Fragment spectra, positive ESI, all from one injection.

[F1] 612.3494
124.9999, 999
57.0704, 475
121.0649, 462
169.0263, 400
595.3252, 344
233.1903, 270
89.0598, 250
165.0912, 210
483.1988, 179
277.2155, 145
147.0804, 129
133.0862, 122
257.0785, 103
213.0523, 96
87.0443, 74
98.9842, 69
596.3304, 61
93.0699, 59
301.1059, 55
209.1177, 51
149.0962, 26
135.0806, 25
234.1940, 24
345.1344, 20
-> Precursor loses NH3 to 595.3252. Tentative formulas, best first: C28H55NO11P+ (score 0.70, explains 100%); C33H51NNaO8+ (score 0.28, explains 100%). Assuming C28H55NO11P+: fragment formulas: 595.3252 C28H52O11P+, 483.1988 C20H36O11P+, 277.2155 C18H29O2+, 257.0785 C8H18O7P+, 233.1903 C16H25O+, 213.0523 C6H14O6P+, 209.1177 C12H17O3+, 169.0263 C4H10O5P+, 165.0912 C10H13O2+, 147.0804 C10H11O+, 133.0862 C6H13O3+, 124.9999 C2H6O4P+, 121.0649 C8H9O+, 98.9842 H4O4P+, 93.0699 C7H9+, 89.0598 C4H9O2+, 87.0443 C4H7O2+, 57.0704 C4H9+. RT = 5.7 min

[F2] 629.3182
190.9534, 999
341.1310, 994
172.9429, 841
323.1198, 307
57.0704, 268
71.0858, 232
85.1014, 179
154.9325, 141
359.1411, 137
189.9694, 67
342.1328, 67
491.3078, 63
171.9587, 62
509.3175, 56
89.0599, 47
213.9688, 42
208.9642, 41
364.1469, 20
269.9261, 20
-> By mass alone: 85.1014 C6H13+, 71.0858 C5H11+, 57.0704 C4H9+. RT = 5.7 min

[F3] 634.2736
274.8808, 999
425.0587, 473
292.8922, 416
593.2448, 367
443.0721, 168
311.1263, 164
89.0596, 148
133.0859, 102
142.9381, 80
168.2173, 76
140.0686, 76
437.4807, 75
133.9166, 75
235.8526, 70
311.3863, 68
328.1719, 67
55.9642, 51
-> By mass alone: 133.0859 C6H13O3+, 89.0596 C4H9O2+. RT = 5.7 min

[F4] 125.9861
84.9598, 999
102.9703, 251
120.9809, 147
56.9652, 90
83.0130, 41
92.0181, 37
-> Likely calcium adduct ion: CaC3H4NO2+. Confidence 0.65. RT = 5.8 min

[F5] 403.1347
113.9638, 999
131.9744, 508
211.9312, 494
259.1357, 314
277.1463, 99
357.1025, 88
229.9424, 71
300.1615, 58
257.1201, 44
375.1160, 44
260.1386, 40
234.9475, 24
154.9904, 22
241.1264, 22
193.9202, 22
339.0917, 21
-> Likely iron adduct ion: FeC16H31N2O4S+. Confidence 0.83. RT = 5.7 min

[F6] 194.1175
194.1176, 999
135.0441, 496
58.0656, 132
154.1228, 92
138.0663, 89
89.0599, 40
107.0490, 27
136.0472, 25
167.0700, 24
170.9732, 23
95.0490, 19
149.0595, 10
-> Tentatively (4-carboxyphenyl)methyl-trimethylazanium, C[N+](C)(C)Cc1ccc(C(=O)O)cc1 (C11H16NO2, [M]+). Confidence 0.55. RT = 5.8 min.
Possible structures for C11H16NO2 [M]+ (probability): (4-carboxyphenyl)methyl-trimethylazanium, C[N+](C)(C)Cc1ccc(C(=O)O)cc1 55%; (3-carboxyphenyl)methyl-trimethylazanium, C[N+](C)(C)Cc1cccc(C(=O)O)c1 6%; other 39%
Peak assignments: 58.0656 = C3H8N+; 107.0490 = C7H7O+ (C4H9NO lost); 135.0441 = C8H7O2+ (C3H9N lost); 194.1176 = C11H16NO2+ (precursor)

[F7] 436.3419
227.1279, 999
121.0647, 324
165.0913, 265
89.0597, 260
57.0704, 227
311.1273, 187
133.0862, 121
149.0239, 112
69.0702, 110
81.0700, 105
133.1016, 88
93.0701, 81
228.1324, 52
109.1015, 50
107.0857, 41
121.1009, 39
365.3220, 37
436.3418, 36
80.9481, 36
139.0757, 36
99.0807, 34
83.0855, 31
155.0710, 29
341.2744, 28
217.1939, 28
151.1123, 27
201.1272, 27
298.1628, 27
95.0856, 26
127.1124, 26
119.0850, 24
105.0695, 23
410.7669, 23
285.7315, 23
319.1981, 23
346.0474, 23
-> Likely formula C26H42O4 ([M+NH4]+, ion C26H46NO4+). Confidence 0.85. RT = 5.8 min.
Possible structures for C26H42O4 [M+NH4]+ (probability): Maxacalcitol, C=C1C(=CC=C2CCCC3(C)C2CCC3C(C)OCCC(C)(C)O)CC(O)CC1O 14%; other 86%
Peak assignments: 57.0704 = C4H9+; 69.0702 = C5H9+; 81.0700 = C6H9+; 93.0701 = C7H9+; 107.0857 = C8H11+; 109.1015 = C8H13+; 121.0647 = C8H9O+; 133.1016 = C10H13+; 149.0239 = C8H5O3+; 165.0913 = C10H13O2+; 227.1279 = C12H19O4+; 436.3418 = C26H46NO4+ (precursor)

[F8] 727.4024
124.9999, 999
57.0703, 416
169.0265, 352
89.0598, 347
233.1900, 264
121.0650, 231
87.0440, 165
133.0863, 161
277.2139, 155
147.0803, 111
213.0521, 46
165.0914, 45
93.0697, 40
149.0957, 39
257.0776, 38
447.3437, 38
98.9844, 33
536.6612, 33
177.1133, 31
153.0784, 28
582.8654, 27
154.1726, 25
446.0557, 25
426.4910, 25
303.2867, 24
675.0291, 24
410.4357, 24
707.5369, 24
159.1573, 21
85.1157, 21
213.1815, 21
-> By mass alone: 133.0863 C6H13O3+, 121.0650 C8H9O+, 89.0598 C4H9O2+, 87.0440 C4H7O2+, 57.0703 C4H9+. Tentative formulas, best first: C39H60NaO11+ (score 0.09, explains 93%). RT = 5.8 min

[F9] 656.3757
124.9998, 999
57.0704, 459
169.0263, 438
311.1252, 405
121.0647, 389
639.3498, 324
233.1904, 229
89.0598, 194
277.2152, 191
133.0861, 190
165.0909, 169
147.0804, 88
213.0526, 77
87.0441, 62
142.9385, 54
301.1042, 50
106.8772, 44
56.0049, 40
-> Precursor loses NH3 to 639.3498. By mass alone: 133.0861 C6H13O3+, 121.0647 C8H9O+, 89.0598 C4H9O2+, 87.0441 C4H7O2+, 57.0704 C4H9+. Tentative formulas, best first: C35H55NNaO9+ (score 0.44, explains 92%); C30H59NO12P+ (score 0.30, explains 92%). RT = 5.8 min

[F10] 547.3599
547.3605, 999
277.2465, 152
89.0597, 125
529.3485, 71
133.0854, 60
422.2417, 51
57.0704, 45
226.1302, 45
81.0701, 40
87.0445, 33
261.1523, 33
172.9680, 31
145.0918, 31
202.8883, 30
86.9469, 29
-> Ion formula probably C30H52NaO7+. This ion alone may not settle the call. RT = 5.7 min

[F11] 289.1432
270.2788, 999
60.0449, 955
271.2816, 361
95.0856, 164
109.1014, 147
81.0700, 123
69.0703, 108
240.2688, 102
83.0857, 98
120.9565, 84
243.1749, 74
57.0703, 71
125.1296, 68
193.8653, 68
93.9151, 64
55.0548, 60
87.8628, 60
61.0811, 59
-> Ion formula probably C17H21O4+. Much of the strong signal is not assigned to this ion. RT = 5.7 min

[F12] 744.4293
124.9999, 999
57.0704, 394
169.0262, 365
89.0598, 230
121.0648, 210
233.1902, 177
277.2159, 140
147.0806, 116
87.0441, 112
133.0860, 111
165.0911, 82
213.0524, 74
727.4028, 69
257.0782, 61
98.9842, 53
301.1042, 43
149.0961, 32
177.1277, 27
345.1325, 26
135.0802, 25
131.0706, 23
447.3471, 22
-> By mass alone: 133.0860 C6H13O3+, 121.0648 C8H9O+, 89.0598 C4H9O2+, 87.0441 C4H7O2+, 57.0704 C4H9+. Tentative formulas, best first: C34H67NO14P+ (score 0.18, explains 100%); C39H63NNaO11+ (score 0.10, explains 100%). RT = 5.8 min

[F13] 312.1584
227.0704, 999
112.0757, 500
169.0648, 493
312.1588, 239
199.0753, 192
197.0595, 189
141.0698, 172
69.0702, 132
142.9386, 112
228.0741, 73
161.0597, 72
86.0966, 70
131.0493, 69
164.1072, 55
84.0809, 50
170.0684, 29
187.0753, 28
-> [M+H]+ of C19H21NO3, probably Piperettine, O=C(C=CC=CC=Cc1ccc2c(c1)OCO2)N1CCCCC1. Class: Benzodioxoles. Confidence 0.72. RT = 5.8 min.
Possible structures for C19H21NO3 [M+H]+ (probability): Piperettine, O=C(C=CC=CC=Cc1ccc2c(c1)OCO2)N1CCCCC1 72%; other 28%
Peak assignments: 69.0702 = C5H9+; 84.0809 = C5H10N+ tetrahydropyridinium (piperidine type); 86.0966 = C5H12N+ (*N1CCCCC1); 112.0757 = C6H10NO+ (*C(=O)N1CCCCC1); 131.0493 = C9H7O+; 141.0698 = C11H9+; 161.0597 = C10H9O2+; 164.1072 = C10H14NO+ (*C=CC=CC(=O)N1CCCCC1); 169.0648 = C12H9O+; 197.0595 = C13H9O2+; 199.0753 = C13H11O2+ (*C=CC=CC=Cc1ccc2c(c1)OCO2); 227.0704 = C14H11O3+ (*C(=O)C=CC=CC=Cc1ccc2c(c1)OCO2); 312.1588 = C19H22NO3+ (precursor)

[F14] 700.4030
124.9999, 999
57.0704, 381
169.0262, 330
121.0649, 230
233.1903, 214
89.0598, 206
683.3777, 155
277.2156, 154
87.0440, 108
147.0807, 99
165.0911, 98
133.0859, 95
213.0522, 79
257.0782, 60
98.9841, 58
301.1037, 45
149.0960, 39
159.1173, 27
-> Ion formula probably C32H63NO13P+. This ion alone may not settle the call. Confidence 0.84. RT = 5.8 min.
Peak assignments: 57.0704 = C4H9+; 87.0440 = C4H7O2+; 89.0598 = C4H9O2+; 98.9841 = H4O4P+; 121.0649 = C8H9O+; 124.9999 = C2H6O4P+; 133.0859 = C6H13O3+; 147.0807 = C10H11O+; 165.0911 = C10H13O2+; 169.0262 = C4H10O5P+; 213.0522 = C6H14O6P+; 233.1903 = C16H25O+; 257.0782 = C8H18O7P+; 277.2156 = C18H29O2+; 301.1037 = C10H22O8P+; 683.3777 = C32H60O13P+ (NH3 lost)

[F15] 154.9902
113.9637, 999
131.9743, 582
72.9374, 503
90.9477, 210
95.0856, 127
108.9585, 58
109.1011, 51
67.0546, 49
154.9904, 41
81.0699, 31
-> Likely inorganic or metal-containing ion. Confidence 0.80. RT = 5.8 min

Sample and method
Organism or sample type: Homo sapiens
Acquired on: Q Exactive
Treatment: stored in buffer
Material: stool
Method: C18 RP UHPLC positive, Q Exactive
Study: Neurogerm Core buffer-stored samples.
MassIVE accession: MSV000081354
